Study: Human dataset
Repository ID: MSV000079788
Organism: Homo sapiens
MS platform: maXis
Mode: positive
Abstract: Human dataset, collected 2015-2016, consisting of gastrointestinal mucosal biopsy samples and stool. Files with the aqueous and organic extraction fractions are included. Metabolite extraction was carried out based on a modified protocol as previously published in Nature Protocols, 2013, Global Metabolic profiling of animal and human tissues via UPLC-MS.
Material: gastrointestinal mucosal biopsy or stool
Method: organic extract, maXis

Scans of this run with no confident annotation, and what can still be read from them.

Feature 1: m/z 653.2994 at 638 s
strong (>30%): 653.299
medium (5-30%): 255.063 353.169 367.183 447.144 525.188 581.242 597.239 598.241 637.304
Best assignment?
Precursor loses C4H8 to 597.239. Formula: undetermined. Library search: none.

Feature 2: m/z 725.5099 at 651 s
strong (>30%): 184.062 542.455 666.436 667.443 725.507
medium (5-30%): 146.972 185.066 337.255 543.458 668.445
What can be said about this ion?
Precursor loses C3H9N to 666.436. Formula: undetermined. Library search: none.

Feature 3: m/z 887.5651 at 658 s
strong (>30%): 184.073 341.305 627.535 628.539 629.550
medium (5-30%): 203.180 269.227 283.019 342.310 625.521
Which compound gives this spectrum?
Formula: undetermined. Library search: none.

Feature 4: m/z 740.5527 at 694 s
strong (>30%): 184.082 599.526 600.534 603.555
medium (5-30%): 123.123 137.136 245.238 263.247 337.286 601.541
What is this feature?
Formula: undetermined. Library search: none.

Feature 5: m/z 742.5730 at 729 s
strong (>30%): 184.083 601.548 602.551
medium (5-30%): 135.123 146.989 339.304 [C25H39+] 599.532 600.537 603.564 605.578
Annotation?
Tentative composition C42H81NO7P+.

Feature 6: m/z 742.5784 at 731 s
strong (>30%): 184.084 601.552 [C40H73O3+] 602.554
medium (5-30%): 265.268 313.293 337.293 339.306 [C25H39+] 599.533 603.563 605.584 [C40H77O3+]
What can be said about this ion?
Tentative composition C42H81NO7P+.

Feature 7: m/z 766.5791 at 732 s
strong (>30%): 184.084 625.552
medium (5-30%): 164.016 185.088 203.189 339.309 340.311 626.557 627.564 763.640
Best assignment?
Tentative composition C44H81NO7P+. Much of the strong signal is not assigned to this ion.

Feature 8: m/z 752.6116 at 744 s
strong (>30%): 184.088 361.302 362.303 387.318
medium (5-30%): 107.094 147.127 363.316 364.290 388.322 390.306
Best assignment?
Ranked ion formulas (unconfirmed): C41H87NO8P+ 0.18. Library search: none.

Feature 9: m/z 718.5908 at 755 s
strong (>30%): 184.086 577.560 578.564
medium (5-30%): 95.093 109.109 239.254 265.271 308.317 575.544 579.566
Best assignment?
Tentative composition C44H80NO6+. A better scan would help confirm this.

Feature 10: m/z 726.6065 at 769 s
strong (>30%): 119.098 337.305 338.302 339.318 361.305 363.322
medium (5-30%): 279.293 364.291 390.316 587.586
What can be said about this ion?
Formula: undetermined. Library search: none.

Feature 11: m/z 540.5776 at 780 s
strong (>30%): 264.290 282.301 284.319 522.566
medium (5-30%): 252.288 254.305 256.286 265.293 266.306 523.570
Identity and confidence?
Precursor loses H2O to 522.566. Formula: undetermined. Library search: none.

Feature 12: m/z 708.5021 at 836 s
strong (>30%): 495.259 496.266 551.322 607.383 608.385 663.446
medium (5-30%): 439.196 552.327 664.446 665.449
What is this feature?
Precursor loses C2H7N to 663.446. Formula: undetermined. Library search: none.

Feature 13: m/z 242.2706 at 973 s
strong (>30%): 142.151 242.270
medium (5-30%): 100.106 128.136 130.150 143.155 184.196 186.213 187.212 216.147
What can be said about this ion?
Formula: undetermined. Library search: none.

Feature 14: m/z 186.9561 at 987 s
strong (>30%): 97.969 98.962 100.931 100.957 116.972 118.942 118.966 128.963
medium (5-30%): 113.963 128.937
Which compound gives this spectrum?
Reads as inorganic or metal-containing ion. A better scan would help confirm this.

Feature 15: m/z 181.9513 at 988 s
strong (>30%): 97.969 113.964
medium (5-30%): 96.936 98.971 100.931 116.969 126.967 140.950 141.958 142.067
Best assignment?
Reads as inorganic or metal-containing ion. A better scan would help confirm this.

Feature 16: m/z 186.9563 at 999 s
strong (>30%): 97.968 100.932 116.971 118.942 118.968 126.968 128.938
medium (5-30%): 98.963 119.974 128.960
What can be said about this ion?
Reads as inorganic or metal-containing ion. A better scan would help confirm this.

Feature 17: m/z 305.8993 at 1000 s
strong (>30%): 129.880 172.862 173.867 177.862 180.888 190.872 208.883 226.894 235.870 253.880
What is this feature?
Reads as inorganic or metal-containing ion.

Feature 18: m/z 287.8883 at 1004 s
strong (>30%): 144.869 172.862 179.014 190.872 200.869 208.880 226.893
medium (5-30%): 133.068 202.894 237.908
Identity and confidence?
Reads as inorganic or metal-containing ion. A better scan would help confirm this.

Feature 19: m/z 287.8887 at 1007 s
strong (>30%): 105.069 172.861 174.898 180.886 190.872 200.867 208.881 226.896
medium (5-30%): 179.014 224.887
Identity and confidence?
Tentative composition C4H5Cl2KNO5S+.

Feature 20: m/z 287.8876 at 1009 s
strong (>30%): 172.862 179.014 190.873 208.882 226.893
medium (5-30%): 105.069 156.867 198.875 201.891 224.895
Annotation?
Reads as inorganic or metal-containing ion. A better scan would help confirm this.

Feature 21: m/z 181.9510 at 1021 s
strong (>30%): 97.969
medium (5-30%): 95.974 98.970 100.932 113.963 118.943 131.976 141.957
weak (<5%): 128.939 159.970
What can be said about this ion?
Reads as inorganic or metal-containing ion.
